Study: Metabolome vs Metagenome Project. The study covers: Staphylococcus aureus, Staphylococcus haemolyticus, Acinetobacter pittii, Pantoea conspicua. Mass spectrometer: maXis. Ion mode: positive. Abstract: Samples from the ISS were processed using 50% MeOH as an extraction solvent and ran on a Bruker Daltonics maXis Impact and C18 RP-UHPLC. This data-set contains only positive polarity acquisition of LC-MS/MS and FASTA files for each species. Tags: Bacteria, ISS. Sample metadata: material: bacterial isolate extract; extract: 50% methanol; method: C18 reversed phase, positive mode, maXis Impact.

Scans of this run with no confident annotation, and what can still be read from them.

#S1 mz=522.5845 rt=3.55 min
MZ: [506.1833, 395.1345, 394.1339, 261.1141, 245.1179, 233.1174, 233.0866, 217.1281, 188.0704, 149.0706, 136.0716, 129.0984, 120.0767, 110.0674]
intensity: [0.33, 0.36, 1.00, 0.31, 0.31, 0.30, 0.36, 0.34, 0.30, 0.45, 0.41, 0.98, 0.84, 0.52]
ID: No formula scored well. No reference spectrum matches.

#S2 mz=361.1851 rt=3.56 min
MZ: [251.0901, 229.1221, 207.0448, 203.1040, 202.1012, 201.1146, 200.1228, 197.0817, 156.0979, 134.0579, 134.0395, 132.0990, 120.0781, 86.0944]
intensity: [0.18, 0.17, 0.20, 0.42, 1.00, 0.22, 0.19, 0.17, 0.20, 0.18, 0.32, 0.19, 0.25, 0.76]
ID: No formula scored well. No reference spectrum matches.

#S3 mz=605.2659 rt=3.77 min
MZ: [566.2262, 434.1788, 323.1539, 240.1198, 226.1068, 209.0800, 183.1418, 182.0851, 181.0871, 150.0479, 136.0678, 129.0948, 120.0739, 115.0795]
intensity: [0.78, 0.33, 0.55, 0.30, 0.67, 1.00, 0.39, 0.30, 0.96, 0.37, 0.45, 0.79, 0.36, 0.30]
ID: No formula scored well. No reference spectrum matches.
